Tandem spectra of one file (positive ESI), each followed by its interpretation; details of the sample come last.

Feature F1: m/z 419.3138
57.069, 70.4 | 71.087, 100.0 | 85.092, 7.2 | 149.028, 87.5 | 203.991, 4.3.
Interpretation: Best ion formula, uncertain: C26H43O4+. This scan alone may not settle the call. Much of the strong signal is not assigned to this ion. Retention 1183 s.

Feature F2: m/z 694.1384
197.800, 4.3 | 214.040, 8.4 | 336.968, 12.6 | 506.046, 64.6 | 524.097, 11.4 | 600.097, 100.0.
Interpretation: Ranked ion formulas (unconfirmed): C33H28NO16+ 0.69. The first would be C33H24O16 as [M+NH4]+. Assuming C33H28NO16+: assigned ions: 600.097 C27H22NO15+, 524.097 C29H18NO9+. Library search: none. Retention 1475 s.

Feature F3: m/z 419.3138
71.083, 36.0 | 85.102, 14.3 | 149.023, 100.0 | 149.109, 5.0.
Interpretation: Ion formula C26H43O4+; adduct and structure open. This scan alone may not settle the call. Retention 1791 s.
Candidates for C26H42O4 [M+H]+, with the chance of each: Octyl decyl phthalate, CCCCCCCCCCOC(=O)c1ccccc1C(=O)OCCCCCCCC 13% | Dinonyl phthalate, CCCCCCCCCOC(=O)c1ccccc1C(=O)OCCCCCCCCC 7% | Diisononyl phthalate, CC(C)CCCCCCOC(=O)c1ccccc1C(=O)OCCCCCCC(C)C 6% | 1-O-heptyl 2-O-undecyl benzene-1,2-dicarboxylate, CCCCCCCCCCCOC(=O)c1ccccc1C(=O)OCCCCCCC 5% | not listed 69%
Peaks: 149.023 C8H5O3+

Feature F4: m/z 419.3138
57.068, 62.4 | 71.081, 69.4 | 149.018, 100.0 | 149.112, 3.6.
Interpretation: Best ion formula, uncertain: C26H43O4+. Much of the strong signal is not assigned to this ion. Retention 1574 s.

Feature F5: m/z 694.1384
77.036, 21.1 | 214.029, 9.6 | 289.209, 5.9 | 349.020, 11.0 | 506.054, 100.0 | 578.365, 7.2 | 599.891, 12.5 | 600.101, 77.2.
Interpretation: Best ion formula, uncertain: C36H31N3O6P3+. This scan alone may not settle the call. Retention 1404 s.

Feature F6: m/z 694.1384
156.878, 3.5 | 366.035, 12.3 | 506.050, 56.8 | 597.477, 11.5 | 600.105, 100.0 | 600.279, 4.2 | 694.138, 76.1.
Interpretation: Best ion formula, uncertain: C36H31N3O6P3+. This scan alone may not settle the call. Retention 1672 s.

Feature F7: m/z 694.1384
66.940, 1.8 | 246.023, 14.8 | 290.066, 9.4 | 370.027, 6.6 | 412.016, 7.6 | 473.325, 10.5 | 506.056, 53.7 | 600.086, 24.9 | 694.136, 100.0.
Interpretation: Best ion formula, uncertain: C36H31N3O6P3+. This scan alone may not settle the call. Retention 1692 s.
Candidates for C36H30N3O6P3 [M+H]+, with the chance of each: c1ccc(OP2(Oc3ccccc3)=NP(Oc3ccccc3)(Oc3ccccc3)=NP(Oc3ccccc3)(Oc3ccccc3)=N2)cc1 36% | not listed 64%

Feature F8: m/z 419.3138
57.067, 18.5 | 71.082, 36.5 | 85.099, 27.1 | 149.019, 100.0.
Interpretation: Ion formula C26H43O4+; adduct and structure open. This scan alone may not settle the call. Much of the strong signal is not assigned to this ion. Retention 1468 s.

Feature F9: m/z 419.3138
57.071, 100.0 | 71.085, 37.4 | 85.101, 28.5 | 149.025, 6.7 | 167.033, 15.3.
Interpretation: Ion C26H43O4+, likely [M+H]+ of C26H42O4; structure open. Retention 1259 s.

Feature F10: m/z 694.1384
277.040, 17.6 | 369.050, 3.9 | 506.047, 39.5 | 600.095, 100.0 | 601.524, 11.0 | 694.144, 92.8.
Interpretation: Ranked ion formulas (unconfirmed): C33H28NO16+ 0.63. Assuming C33H28NO16+: fragments: 600.095 C27H22NO15+, 277.040 C6H13O12+. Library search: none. Retention 1134 s.

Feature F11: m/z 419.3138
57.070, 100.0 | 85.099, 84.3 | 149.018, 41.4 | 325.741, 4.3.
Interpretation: Ion C26H43O4+, likely [M+H]+ of C26H42O4; structure open. Much of the strong signal is not assigned to this ion. Retention 1604 s.

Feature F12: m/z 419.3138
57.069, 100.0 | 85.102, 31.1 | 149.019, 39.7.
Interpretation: Ion C26H43O4+, likely [M+H]+ of C26H42O4; structure open. Retention 1669 s.
Candidates for C26H42O4 [M+H]+, with the chance of each: Diisononyl phthalate, CC(C)CCCCCCOC(=O)c1ccccc1C(=O)OCCCCCCC(C)C 26% | Bis(3,5,5-trimethylhexyl) phthalate, CC(CCOC(=O)c1ccccc1C(=O)OCCC(C)CC(C)(C)C)CC(C)(C)C 7% | bis(4,5,5-trimethylhexyl) benzene-1,2-dicarboxylate, CC(CCCOC(=O)c1ccccc1C(=O)OCCCC(C)C(C)(C)C)C(C)(C)C 6% | bis(4,5-dimethylheptyl) benzene-1,2-dicarboxylate, CCC(C)C(C)CCCOC(=O)c1ccccc1C(=O)OCCCC(C)C(C)CC 4% | Dinonyl phthalate, CCCCCCCCCOC(=O)c1ccccc1C(=O)OCCCCCCCCC 4% | not listed 53%
Peaks: 57.069 C4H9+ | 85.102 C6H13+

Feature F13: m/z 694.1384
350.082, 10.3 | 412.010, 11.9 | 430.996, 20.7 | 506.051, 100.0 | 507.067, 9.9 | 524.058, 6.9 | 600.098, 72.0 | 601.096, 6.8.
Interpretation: Best ion formula, uncertain: C36H31N3O6P3+. This scan alone may not settle the call. Retention 1266 s.

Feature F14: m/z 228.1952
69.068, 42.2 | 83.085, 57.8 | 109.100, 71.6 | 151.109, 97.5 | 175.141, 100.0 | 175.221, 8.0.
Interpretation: Best ion formula, uncertain: C13H26NO2+. Much of the strong signal is not assigned to this ion. Retention 1400 s.

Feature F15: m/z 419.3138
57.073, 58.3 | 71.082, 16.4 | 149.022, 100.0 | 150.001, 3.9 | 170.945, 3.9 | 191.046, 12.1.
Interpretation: Ion formula C26H43O4+; adduct and structure open. This scan alone may not settle the call. Retention 1594 s.
Candidates for C26H42O4 [M+H]+, with the chance of each: Diisononyl phthalate, CC(C)CCCCCCOC(=O)c1ccccc1C(=O)OCCCCCCC(C)C 26% | not listed 74%
Peaks: 149.022 C8H5O3+

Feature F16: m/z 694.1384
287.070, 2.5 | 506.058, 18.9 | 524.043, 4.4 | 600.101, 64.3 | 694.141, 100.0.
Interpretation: Best ion formula, uncertain: C36H31N3O6P3+. This scan alone may not settle the call. Retention 1123 s.
Candidates for C36H30N3O6P3 [M+H]+, with the chance of each: c1ccc(OP2(Oc3ccccc3)=NP(Oc3ccccc3)(Oc3ccccc3)=NP(Oc3ccccc3)(Oc3ccccc3)=N2)cc1 33% | not listed 67%
Peaks: 600.101 C35H25NO3P3+ (loss of CH6N2O3) | 694.141 precursor

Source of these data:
Acquired on: 6530A Q-TOF LC/MS
Preparation in this study: Standards analysed by LC-MS/MS on an Agilent 6530A Q-TOF with collision energies of 10, 20 and 30 eV.
Run details: run type: standard
Title: Schizokinen and its analogues - MS2 - molecular networking
MassIVE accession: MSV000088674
